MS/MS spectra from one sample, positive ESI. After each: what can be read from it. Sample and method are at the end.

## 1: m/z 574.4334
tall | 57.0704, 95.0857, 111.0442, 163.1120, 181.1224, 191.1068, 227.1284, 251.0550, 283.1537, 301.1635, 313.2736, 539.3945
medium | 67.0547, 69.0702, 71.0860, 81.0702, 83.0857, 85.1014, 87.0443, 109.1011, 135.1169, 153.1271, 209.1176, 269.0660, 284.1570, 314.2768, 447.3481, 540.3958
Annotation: Tentative composition C31H60NO8+. RT = 320 s.
Peaks: 539.3945 = C31H55O7+ (H2O + NH3 lost); 447.3481 = C28H47O4+; 313.2736 = C19H37O3+; 301.1635 = C15H25O6+; 283.1537 = C15H23O5+; 227.1284 = C12H19O4+; 209.1176 = C12H17O3+; 191.1068 = C12H15O2+; 181.1224 = C11H17O2+; 163.1120 = C11H15O+; 153.1271 = C10H17O+; 135.1169 = C10H15+; 111.0442 = C6H7O2+; 109.1011 = C8H13+; 95.0857 = C7H11+; 87.0443 = C4H7O2+; 85.1014 = C6H13+; 83.0857 = C6H11+; 81.0702 = C6H9+; 71.0860 = C5H11+; 69.0702 = C5H9+; 67.0547 = C5H7+; 57.0704 = C4H9+

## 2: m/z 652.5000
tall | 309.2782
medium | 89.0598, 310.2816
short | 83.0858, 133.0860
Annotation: Tentatively CCCCCCCCC=CCCCCCCCC(=O)OCCOCCOCCOCCOCCOCCOCCOCCO or a related isomer (C34H66O10, [M+NH4]+). RT = 320 s.
Structure candidates for C34H66O10 [M+NH4]+, most likely first: 59% CCCCCCCCC=CCCCCCCCC(=O)OCCOCCOCCOCCOCCOCCOCCOCCO; 41% other
Peaks: 309.2782 = C20H37O2+

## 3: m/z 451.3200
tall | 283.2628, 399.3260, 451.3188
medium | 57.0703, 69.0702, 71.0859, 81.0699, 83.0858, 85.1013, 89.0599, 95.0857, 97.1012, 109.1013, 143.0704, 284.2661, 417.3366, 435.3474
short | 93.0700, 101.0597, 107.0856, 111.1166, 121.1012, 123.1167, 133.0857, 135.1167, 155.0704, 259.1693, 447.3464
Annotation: Small ions: 135.1167 C10H15+, 123.1167 C9H15+, 111.1166 C8H15+, 109.1013 C8H13+, 107.0856 C8H11+, 97.1012 C7H13+, 95.0857 C7H11+, 93.0700 C7H9+, 89.0599 C4H9O2+, 85.1013 C6H13+, 83.0858 C6H11+, 81.0699 C6H9+, 71.0859 C5H11+, 69.0702 C5H9+, 57.0703 C4H9+. Often a marker: 89.0599 (polyethylene glycol unit); isomers are possible. Formula candidates: C30H43O3+ (score 0.45, explains 83%). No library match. RT = 319 s

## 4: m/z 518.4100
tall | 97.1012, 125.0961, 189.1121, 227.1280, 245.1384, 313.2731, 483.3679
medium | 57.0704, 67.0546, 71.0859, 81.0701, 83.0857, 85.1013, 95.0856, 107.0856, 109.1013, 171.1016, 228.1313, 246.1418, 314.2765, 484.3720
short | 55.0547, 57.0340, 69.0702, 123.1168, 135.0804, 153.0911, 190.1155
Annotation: Small ions: 109.1013 C8H13+, 107.0856 C8H11+, 97.1012 C7H13+, 95.0856 C7H11+, 85.1013 C6H13+, 83.0857 C6H11+, 81.0701 C6H9+, 71.0859 C5H11+, 69.0702 C5H9+, 67.0546 C5H7+, 57.0704 C4H9+, 57.0340 C3H5O+, 55.0547 C4H7+. No formula scored well. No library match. RT = 319 s

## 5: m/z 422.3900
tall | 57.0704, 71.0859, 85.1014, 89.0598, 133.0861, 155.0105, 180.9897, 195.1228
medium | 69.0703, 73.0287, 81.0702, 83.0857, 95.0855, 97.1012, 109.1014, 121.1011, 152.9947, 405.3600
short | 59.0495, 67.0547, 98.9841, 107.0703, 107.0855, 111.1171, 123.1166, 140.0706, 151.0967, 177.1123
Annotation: Small ions: 123.1166 C9H15+, 109.1014 C8H13+, 97.1012 C7H13+, 95.0855 C7H11+, 89.0598 C4H9O2+, 85.1014 C6H13+, 83.0857 C6H11+, 81.0702 C6H9+, 73.0287 C3H5O2+, 71.0859 C5H11+, 69.0703 C5H9+, 67.0547 C5H7+, 57.0704 C4H9+. Often a marker: 89.0598 (polyethylene glycol unit); isomers are possible. No formula scored well. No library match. RT = 322 s

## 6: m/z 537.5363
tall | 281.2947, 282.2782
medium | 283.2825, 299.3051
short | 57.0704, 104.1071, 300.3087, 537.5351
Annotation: Tentatively N-[2-(hexadecanoylamino)ethyl]hexadecanamide, CCCCCCCCCCCCCCCC(=O)NCCNC(=O)CCCCCCCCCCCCCCC or a related isomer (C34H68N2O2, [M+H]+). RT = 321 s.
Structure candidates for C34H68N2O2 [M+H]+, most likely first: 67% N-[2-(hexadecanoylamino)ethyl]hexadecanamide, CCCCCCCCCCCCCCCC(=O)NCCNC(=O)CCCCCCCCCCCCCCC; 33% other
Peaks: 537.5351 = C34H69N2O2+ (precursor); 299.3051 = C18H39N2O+; 282.2782 = C18H36NO+; 281.2947 = C18H37N2+; 104.1071 = C5H14NO+

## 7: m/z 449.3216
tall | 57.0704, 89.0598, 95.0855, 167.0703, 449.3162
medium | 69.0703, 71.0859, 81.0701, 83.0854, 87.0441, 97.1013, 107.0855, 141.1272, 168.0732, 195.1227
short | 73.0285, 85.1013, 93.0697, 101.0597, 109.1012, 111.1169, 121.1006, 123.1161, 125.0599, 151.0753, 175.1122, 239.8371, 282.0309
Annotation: Small ions: 125.0599 C7H9O2+, 123.1161 C9H15+, 111.1169 C8H15+, 109.1012 C8H13+, 107.0855 C8H11+, 97.1013 C7H13+, 95.0855 C7H11+, 93.0697 C7H9+, 89.0598 C4H9O2+, 87.0441 C4H7O2+, 85.1013 C6H13+, 83.0854 C6H11+, 81.0701 C6H9+, 73.0285 C3H5O2+, 71.0859 C5H11+, 69.0703 C5H9+, 57.0704 C4H9+. Often a marker: 89.0598 (polyethylene glycol unit); isomers are possible. Formula candidates: C22H45N2O7+ (score 0.30, explains 100%). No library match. RT = 322 s

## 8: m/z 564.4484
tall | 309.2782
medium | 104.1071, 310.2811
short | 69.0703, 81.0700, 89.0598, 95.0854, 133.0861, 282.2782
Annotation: Tentatively CCCCCCCCC=CCCCCCCCC(=O)OCCOCCOCCOCCOCCOCCO or a related isomer (C30H58O8, [M+NH4]+). RT = 321 s.
Structure candidates for C30H58O8 [M+NH4]+, most likely first: 68% CCCCCCCCC=CCCCCCCCC(=O)OCCOCCOCCOCCOCCOCCO; 32% other
Peaks: 309.2782 = C20H37O2+; 282.2782 = C18H36NO+

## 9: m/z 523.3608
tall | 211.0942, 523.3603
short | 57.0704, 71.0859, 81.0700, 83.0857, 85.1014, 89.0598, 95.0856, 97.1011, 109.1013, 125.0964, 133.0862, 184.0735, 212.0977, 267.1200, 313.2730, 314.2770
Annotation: Tentative composition C28H52NaO7+. RT = 319 s.
Peaks: 523.3603 = C28H52NaO7+ (precursor); 313.2730 = C19H37O3+; 267.1200 = C12H20NaO5+; 211.0942 = C9H16NaO4+; 109.1013 = C8H13+; 97.1011 = C7H13+; 95.0856 = C7H11+; 85.1014 = C6H13+; 83.0857 = C6H11+; 81.0700 = C6H9+; 71.0859 = C5H11+; 57.0704 = C4H9+

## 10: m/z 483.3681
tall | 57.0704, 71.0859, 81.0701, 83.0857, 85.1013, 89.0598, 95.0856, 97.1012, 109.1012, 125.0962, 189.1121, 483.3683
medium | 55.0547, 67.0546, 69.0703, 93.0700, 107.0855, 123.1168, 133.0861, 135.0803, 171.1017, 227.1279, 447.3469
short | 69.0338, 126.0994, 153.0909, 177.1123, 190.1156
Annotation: Tentative composition C28H51O6+. May be an in-source fragment. RT = 322 s.
Peaks: 483.3683 = C28H51O6+ (precursor); 447.3469 = C28H47O4+ (2 H2O lost); 227.1279 = C12H19O4+; 189.1121 = C9H17O4+; 171.1017 = C9H15O3+; 153.0909 = C9H13O2+; 135.0803 = C9H11O+; 125.0962 = C8H13O+; 123.1168 = C9H15+; 109.1012 = C8H13+; 107.0855 = C8H11+; 97.1012 = C7H13+; 95.0856 = C7H11+; 93.0700 = C7H9+; 85.1013 = C6H13+; 83.0857 = C6H11+; 81.0701 = C6H9+; 71.0859 = C5H11+; 69.0703 = C5H9+; 69.0338 = C4H5O+; 67.0546 = C5H7+; 57.0704 = C4H9+; 55.0547 = C4H7+

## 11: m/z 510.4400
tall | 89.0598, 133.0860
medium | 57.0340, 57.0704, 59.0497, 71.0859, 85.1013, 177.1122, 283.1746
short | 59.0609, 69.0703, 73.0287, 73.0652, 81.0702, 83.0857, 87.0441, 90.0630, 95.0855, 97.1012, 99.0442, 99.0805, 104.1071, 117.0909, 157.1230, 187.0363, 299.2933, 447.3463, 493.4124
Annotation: Tentatively CCCCCCCCCCCCCCCOCCOCCOCCOCCOCCOCCO or a related isomer (C27H56O7, [M+NH4]+). RT = 320 s.
Structure candidates for C27H56O7 [M+NH4]+, most likely first: 61% CCCCCCCCCCCCCCCOCCOCCOCCOCCOCCOCCO; 39% other
Peaks: 493.4124 = C27H57O7+ (NH3 lost); 283.1746 = C12H27O7+; 157.1230 = C9H17O2+; 117.0909 = C6H13O2+; 97.1012 = C7H13+; 95.0855 = C7H11+; 87.0441 = C4H7O2+; 85.1013 = C6H13+; 83.0857 = C6H11+; 81.0702 = C6H9+; 73.0652 = C4H9O+; 73.0287 = C3H5O2+; 71.0859 = C5H11+; 69.0703 = C5H9+; 59.0497 = C3H7O+; 57.0704 = C4H9+; 57.0340 = C3H5O+

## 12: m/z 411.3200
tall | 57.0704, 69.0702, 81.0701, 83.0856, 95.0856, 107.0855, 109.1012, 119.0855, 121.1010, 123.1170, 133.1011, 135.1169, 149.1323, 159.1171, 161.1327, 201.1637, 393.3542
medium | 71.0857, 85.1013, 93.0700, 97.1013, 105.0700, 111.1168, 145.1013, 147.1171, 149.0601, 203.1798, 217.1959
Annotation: Small ions: 161.1327 C12H17+, 159.1171 C12H15+, 149.1323 C11H17+, 147.1171 C11H15+, 145.1013 C11H13+, 135.1169 C10H15+, 133.1011 C10H13+, 123.1170 C9H15+, 119.0855 C9H11+, 111.1168 C8H15+, 109.1012 C8H13+, 107.0855 C8H11+, 105.0700 C8H9+, 97.1013 C7H13+, 95.0856 C7H11+, 93.0700 C7H9+, 85.1013 C6H13+, 83.0856 C6H11+, 81.0701 C6H9+, 71.0857 C5H11+, 69.0702 C5H9+, 57.0704 C4H9+. Formula candidates: C23H43N2O4+ (score 0.21, explains 95%). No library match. RT = 319 s

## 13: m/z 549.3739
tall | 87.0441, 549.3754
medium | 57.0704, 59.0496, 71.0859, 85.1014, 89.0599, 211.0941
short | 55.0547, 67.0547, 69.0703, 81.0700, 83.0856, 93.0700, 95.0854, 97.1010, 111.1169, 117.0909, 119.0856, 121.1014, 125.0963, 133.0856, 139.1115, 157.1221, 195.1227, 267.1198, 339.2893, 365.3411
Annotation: Tentative composition C30H54NaO7+. RT = 322 s.
Peaks: 549.3754 = C30H54NaO7+ (precursor); 339.2893 = C21H39O3+; 267.1198 = C12H20NaO5+; 211.0941 = C9H16NaO4+; 195.1227 = C8H19O5+; 157.1221 = C9H17O2+; 139.1115 = C9H15O+; 125.0963 = C8H13O+; 119.0856 = C9H11+; 117.0909 = C6H13O2+; 111.1169 = C8H15+; 97.1010 = C7H13+; 95.0854 = C7H11+; 93.0700 = C7H9+; 87.0441 = C4H7O2+; 85.1014 = C6H13+; 83.0856 = C6H11+; 81.0700 = C6H9+; 71.0859 = C5H11+; 69.0703 = C5H9+; 67.0547 = C5H7+; 59.0496 = C3H7O+; 57.0704 = C4H9+; 55.0547 = C4H7+

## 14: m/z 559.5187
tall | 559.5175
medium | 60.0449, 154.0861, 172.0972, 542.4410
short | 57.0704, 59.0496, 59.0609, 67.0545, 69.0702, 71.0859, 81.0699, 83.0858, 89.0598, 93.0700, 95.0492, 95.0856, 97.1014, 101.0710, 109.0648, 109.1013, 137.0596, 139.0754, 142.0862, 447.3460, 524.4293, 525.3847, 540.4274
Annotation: Tentatively N-[2-(hexadecanoylamino)ethyl]hexadecanamide, CCCCCCCCCCCCCCCC(=O)NCCNC(=O)CCCCCCCCCCCCCCC or a related isomer (C34H68N2O2, [M+Na]+). This ion alone may not settle the call. RT = 321 s.
Peaks: 559.5175 = C34H68N2NaO2+ (precursor); 154.0861 = C8H12NO2+; 142.0862 = C7H12NO2+; 139.0754 = C8H11O2+; 137.0596 = C8H9O2+; 109.1013 = C8H13+; 109.0648 = C7H9O+; 101.0710 = C4H9N2O+; 97.1014 = C7H13+; 95.0856 = C7H11+; 95.0492 = C6H7O+; 93.0700 = C7H9+; 83.0858 = C6H11+; 81.0699 = C6H9+; 71.0859 = C5H11+; 69.0702 = C5H9+; 67.0545 = C5H7+; 60.0449 = C2H6NO+; 59.0609 = C2H7N2+; 59.0496 = C3H7O+; 57.0704 = C4H9+

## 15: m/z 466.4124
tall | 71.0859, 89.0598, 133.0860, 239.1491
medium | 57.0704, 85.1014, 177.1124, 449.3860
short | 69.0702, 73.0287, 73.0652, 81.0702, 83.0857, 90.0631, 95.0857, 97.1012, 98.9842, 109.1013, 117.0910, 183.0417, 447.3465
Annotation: Tentatively CCCCCCCCCCCCCCCOCCOCCOCCOCCOCCO or a related isomer (C25H52O6, [M+NH4]+). Class: Organooxygen compounds. RT = 321 s.
Structure candidates for C25H52O6 [M+NH4]+, most likely first: 56% CCCCCCCCCCCCCCCOCCOCCOCCOCCOCCO; 44% other
Peaks: 449.3860 = C25H53O6+ (NH3 lost); 239.1491 = C10H23O6+; 117.0910 = C6H13O2+; 109.1013 = C8H13+; 97.1012 = C7H13+; 95.0857 = C7H11+; 85.1014 = C6H13+; 83.0857 = C6H11+; 81.0702 = C6H9+; 73.0652 = C4H9O+; 73.0287 = C3H5O2+; 71.0859 = C5H11+; 69.0702 = C5H9+; 57.0704 = C4H9+

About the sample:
Organism or sample type: Homo sapiens
Mass spectrometer: Q Exactive
Material: feces
Method: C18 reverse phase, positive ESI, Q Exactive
Extract: ethanol-water (9:1)
Accession: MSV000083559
